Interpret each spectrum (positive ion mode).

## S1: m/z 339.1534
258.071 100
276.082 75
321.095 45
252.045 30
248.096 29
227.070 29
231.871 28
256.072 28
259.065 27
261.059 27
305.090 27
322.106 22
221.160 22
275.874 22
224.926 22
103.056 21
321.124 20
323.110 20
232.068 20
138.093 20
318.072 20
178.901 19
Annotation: Tentative composition C20H20FN2O2+. A better scan would help confirm this. Much of the strong signal is not assigned to this ion. Retention time: 3.8 min.

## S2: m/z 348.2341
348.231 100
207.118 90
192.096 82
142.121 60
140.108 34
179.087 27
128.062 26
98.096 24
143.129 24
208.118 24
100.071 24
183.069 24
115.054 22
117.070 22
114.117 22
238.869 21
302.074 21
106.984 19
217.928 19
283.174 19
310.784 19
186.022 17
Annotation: Likely formula C24H29NO ([M+H]+, ion C24H30NO+). Retention time: 4.6 min.
Ranked candidates for C24H29NO [M+H]+: 0.21 CN1C2CCC1CC(OC1c3ccccc3CCCc3ccccc31)C2 | 0.21 Cc1ccc2c(c1)C(OC1CC3CCC(C1)N3C)c1ccccc1CC2 | 0.17 Cc1cccc2c1CCc1ccccc1C2OC1CC2CCC(C1)N2C | 0.41 none of these
Peak assignments: m/z 348.231 C24H30NO+ (precursor) | m/z 207.118 C16H15+ | m/z 179.087 C14H11+ | m/z 142.121 C8H16NO+ | m/z 140.108 C8H14NO+ | m/z 117.070 C9H9+ | m/z 115.054 C9H7+ | m/z 98.096 C6H12N+

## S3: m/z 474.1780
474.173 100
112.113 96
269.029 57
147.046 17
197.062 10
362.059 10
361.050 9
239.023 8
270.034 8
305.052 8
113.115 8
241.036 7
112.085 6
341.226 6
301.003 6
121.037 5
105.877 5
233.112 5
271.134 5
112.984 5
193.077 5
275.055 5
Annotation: [M+H]+ of C28H27NO4S, probably raloxifene, O=C(c1ccc(OCCN2CCCCC2)cc1)c1c(-c2ccc(O)cc2)sc2cc(O)ccc12. Class: Organooxygen compounds. Retention time: 4.0 min.
Ranked candidates for C28H27NO4S [M+H]+: 0.78 raloxifene, O=C(c1ccc(OCCN2CCCCC2)cc1)c1c(-c2ccc(O)cc2)sc2cc(O)ccc12 | 0.05 O=C(c1ccc(OCCN2CCCCC2)cc1)c1c(O)ccc2cc(-c3ccc(O)cc3)sc12 | 0.17 none of these
Peak assignments: m/z 474.173 C28H28NO4S+ (precursor) | m/z 361.050 C21H13O4S+ from *Oc1ccc(C(=O)c2c(-c3ccc(O)cc3)sc3cc(O)ccc23)cc1 | m/z 275.055 C18H11OS+ | m/z 197.062 C10H13O2S+ | m/z 147.046 C6H11O2S+ | m/z 112.113 C7H14N+ from *CCN1CCCCC1

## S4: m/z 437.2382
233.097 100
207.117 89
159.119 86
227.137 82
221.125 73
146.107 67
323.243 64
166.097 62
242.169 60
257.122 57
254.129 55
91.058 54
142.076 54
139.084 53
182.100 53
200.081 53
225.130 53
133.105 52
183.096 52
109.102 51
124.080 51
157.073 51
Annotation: [M+H]+ of C24H33FO6; a weak lead is flurandrenolide, CC1(C)OC2CC3C4CC(F)C5=CC(=O)CCC5(C)C4C(O)CC3(C)C2(C(=O)CO)O1 or something close to it. A better scan would help confirm this. Retention time: 4.5 min.
Ranked candidates for C24H33FO6 [M+H]+: 0.37 flurandrenolide, CC1(C)OC2CC3C4CC(F)C5=CC(=O)CCC5(C)C4C(O)CC3(C)C2(C(=O)CO)O1 | 0.09 CC1(C)OC2CC3C4CC=C5CC(=O)CCC5(C)C4(F)C(O)CC3(C)C2(C(=O)CO)O1 | 0.54 none of these
Peak assignments: m/z 225.130 C13H18FO2+ | m/z 159.119 C9H16FO+ | m/z 109.102 C8H13+

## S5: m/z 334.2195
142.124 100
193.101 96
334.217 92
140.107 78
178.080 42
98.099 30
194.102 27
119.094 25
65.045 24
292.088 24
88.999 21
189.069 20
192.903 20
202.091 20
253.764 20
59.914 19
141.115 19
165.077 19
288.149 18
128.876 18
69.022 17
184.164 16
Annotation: C23H27NO, seen as [M+H]+; assigned to Deptropine, CN1C2CCC1CC(OC1c3ccccc3CCc3ccccc31)C2. Much of the strong signal is not assigned to this ion. Retention time: 4.1 min.

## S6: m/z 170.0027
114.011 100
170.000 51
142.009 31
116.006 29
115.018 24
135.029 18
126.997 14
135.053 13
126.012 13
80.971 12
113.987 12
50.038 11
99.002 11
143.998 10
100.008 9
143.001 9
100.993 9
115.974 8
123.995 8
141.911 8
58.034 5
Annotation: [M+H]+ of C7H4ClNO2, probably chlorzoxazone, Oc1nc2cc(Cl)ccc2o1. Retention time: 3.9 min.

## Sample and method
Acquired on: maXis
Extract: methanol
Dose: 10 µM
Run type: standard
Study: NIH Pharmacologically Active Library
